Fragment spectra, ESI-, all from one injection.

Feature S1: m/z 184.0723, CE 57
<15%: m/z 96.008 [C4H2NO2- (C3H8N2O lost)]; 113.035 [C4H5N2O2- (C3H5NO lost)]; 124.040 [C6H6NO2- (CH4N2O lost)]; 167.002
>15%: m/z 85.039 [C3H5N2O- (C4H5NO2 lost)]; 87.055 [C3H7N2O- (C4H3NO2 lost)]; 97.040 [C4H5N2O- (C3H5NO2 lost)]; 98.023 [C4H4NO2- (C3H6N2O lost)]; 123.056 [C6H7N2O- (CH3NO2 lost)]; 125.035 [C5H5N2O2- (C2H5NO lost)]; 141.066 [C6H9N2O2- (HNCO lost)]; 166.062 [C7H8N3O2- (H2O lost)]; 167.045 [C7H7N2O3- (NH3 lost)]; 184.072 [C7H10N3O3- precursor]
Interpretation: Tentatively 2-(5-methyl-3,6-dioxopiperazin-2-yl)acetamide, CC1NC(=O)C(CC(N)=O)NC1=O or a related isomer (C7H11N3O3, [M-H]-). Class: Carboxylic acids and derivatives. (p = 0.69). Elutes at 1.7 min.
Candidates for C7H11N3O3 [M-H]-, with the chance of each: 0.69 2-(5-methyl-3,6-dioxopiperazin-2-yl)acetamide, CC1NC(=O)C(CC(N)=O)NC1=O | 0.31 not listed

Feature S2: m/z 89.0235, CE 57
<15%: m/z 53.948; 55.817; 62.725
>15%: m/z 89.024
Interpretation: Ion formula C3H5O3-; adduct and structure open. A better scan would help confirm this. Elutes at 1.7 min.

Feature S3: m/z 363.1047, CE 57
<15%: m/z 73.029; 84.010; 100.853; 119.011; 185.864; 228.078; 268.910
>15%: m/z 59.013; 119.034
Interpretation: No confident match or formula. Elutes at 1.6 min.

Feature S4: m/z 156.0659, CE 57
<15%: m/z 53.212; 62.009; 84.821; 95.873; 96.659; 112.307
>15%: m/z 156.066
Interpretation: Best ion formula, uncertain: C7H10NO3-. A better scan would help confirm this. Elutes at 1.6 min.

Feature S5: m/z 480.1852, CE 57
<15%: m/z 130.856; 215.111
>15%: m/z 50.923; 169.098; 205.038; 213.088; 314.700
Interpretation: Not annotated. Elutes at 1.7 min.

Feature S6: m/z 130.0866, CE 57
<15%: m/z 52.591; 63.668; 88.039 [C3H6NO2- (C3H6 lost)]
>15%: m/z 130.087 [C6H12NO2- precursor]
Interpretation: C6H12NO2-; most likely C6H13NO2 as [M-H]-. No structure assigned. Class: Carboxylic acids and derivatives. A better scan would help confirm this. (p = 0.92). Elutes at 1.7 min.
Candidates for C6H13NO2 [M-H]-, with the chance of each: 0.38 2-(propan-2-ylamino)propanoic acid, CC(C)NC(C)C(=O)O | 0.04 2-(propylamino)propanoic acid, CCCNC(C)C(=O)O | 0.58 not listed

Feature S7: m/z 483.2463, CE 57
<15%: m/z 93.109; 445.121
>15%: m/z 197.129 [C10H17N2O2-]; 241.119
Interpretation: Best ion formula, uncertain: C22H35N4O8-. Another ion of the same compound would help confirm this. (p = 0.82). Elutes at 1.7 min.

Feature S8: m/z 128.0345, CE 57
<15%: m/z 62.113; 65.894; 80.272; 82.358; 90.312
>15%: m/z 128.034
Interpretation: Best ion formula, uncertain: C5H6NO3-. A better scan would help confirm this. Elutes at 1.6 min.

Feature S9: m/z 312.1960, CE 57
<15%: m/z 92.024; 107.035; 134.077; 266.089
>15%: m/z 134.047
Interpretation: Candidate ion formulas, none certain: C12H30N3O4S- 0.29. Elutes at 1.7 min.

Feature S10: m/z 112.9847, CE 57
<15%: m/z 112.985 [C2F3O2- precursor]
>15%: m/z 68.995 [CF3- (CO2 lost)]
Interpretation: Likely Trifluoroacetic acid, O=C(O)C(F)(F)F (C2HF3O2, [M-H]-). Class: Carboxylic acids and derivatives. (p = 0.77). Elutes at 1.6 min.
Candidates for C2HF3O2 [M-H]-, with the chance of each: 0.77 Trifluoroacetic acid, O=C(O)C(F)(F)F | 0.23 not listed

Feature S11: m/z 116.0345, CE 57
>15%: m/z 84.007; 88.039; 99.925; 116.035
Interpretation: Best ion formula, uncertain: C4H6NO3-. Elutes at 1.7 min.

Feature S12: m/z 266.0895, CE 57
<15%: m/z 92.024 [C4H2N3- (C6H10N2O4 lost)]; 107.036; 266.090 [C10H12N5O4- precursor]
>15%: m/z 134.046 [C5H4N5- deprotonated adenine]
Interpretation: Likely Adenosine, Nc1ncnc2c1ncn2C1OC(CO)C(O)C1O (C10H13N5O4, [M-H]-). (p = 0.78). Elutes at 1.7 min.
Candidates for C10H13N5O4 [M-H]-, with the chance of each: 0.78 Adenosine, Nc1ncnc2c1ncn2C1OC(CO)C(O)C1O | 0.22 not listed

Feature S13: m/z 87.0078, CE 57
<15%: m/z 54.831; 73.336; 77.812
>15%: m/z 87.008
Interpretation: Best ion formula, uncertain: C3H3O3-. Possibly formed in the source. Elutes at 1.6 min.

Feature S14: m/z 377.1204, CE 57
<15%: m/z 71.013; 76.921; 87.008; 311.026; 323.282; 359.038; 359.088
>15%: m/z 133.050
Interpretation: Candidate ion formulas, none certain: C14H21N2O10- 0.45; C19H21O8- 0.15. Elutes at 1.7 min.

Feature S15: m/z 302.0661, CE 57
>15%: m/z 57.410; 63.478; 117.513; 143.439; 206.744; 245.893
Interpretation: Ion formula C10H13ClN5O4-; adduct and structure open. Another ion of the same compound would help confirm this. Some main peaks are unassigned, so the spectrum may be mixed. Elutes at 1.7 min.

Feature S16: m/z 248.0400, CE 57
<15%: m/z 71.570; 83.342
>15%: m/z 68.995 [CF3- (C6H5N5O2 lost)]; 112.985 [C2F3O2- (C5H5N5 lost)]
Interpretation: Likely Adenine, Nc1nc[nH]c2ncnc1-2 (C5H5N5, [M+CF3COO]-). Another ion of the same compound would help confirm this. (p = 0.88). Elutes at 1.7 min.

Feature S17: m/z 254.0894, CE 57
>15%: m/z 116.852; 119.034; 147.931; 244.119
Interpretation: Tentatively ganciclovir, Nc1nc2c(ncn2COC(CO)CO)c(=O)[nH]1 or a related isomer (C9H13N5O4, [M-H]-). Some main peaks are unassigned, so the spectrum may be mixed. Elutes at 1.6 min.

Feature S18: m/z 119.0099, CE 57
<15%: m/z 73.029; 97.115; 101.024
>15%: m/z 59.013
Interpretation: Best ion formula, uncertain: C2H3N2O4-. A better scan would help confirm this. The spectrum may be mixed. Elutes at 1.6 min.

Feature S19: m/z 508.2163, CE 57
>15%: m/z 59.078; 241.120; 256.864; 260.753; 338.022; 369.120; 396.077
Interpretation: Candidate ion formulas, none certain: C25H34NO10- 0.16. Elutes at 1.7 min.

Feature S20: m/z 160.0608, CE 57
>15%: m/z 72.044 [C3H6NO- (C3H4O3 lost)]; 88.039 [C3H6NO2- (C3H4O2 lost)]; 116.071 [C5H10NO2- (CO2 lost)]; 160.061 [C6H10NO4- precursor]
Interpretation: Likely 2-(2-hydroxypropanoylamino)propanoic acid, CC(O)C(=O)NC(C)C(=O)O (C6H11NO4, [M-H]-). (p = 0.73). Elutes at 1.6 min.
Candidates for C6H11NO4 [M-H]-, with the chance of each: 0.73 2-(2-hydroxypropanoylamino)propanoic acid, CC(O)C(=O)NC(C)C(=O)O | 0.27 not listed

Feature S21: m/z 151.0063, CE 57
<15%: m/z 79.956; 151.006 [C4H7O4S- precursor]
>15%: m/z 80.964 [HO3S- (C4H6O lost)]
Interpretation: Likely 3-oxobutane-1-sulfonic acid, CC(=O)CCS(=O)(=O)O (C4H8O4S, [M-H]-). Class: Organic sulfonic acids and derivatives. (p = 0.71). Elutes at 1.6 min.
Candidates for C4H8O4S [M-H]-, with the chance of each: 0.71 3-oxobutane-1-sulfonic acid, CC(=O)CCS(=O)(=O)O | 0.29 not listed

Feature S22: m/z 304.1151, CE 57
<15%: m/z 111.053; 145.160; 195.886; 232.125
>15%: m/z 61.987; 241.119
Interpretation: Best ion formula, uncertain: C11H18N3O7-. A better scan would help confirm this. (p = 0.69). Elutes at 1.6 min.

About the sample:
Instrument: Thermo Q Exactive HF hybrid Orbitrap
Study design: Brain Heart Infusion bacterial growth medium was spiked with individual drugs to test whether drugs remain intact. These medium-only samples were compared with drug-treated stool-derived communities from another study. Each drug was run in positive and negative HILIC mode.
Treatment: Midazolamhydrochloride
Material: bacterial growth medium
Dose: 20 µM
Run type: medium control
Medium: Brain Heart Infusion
Study: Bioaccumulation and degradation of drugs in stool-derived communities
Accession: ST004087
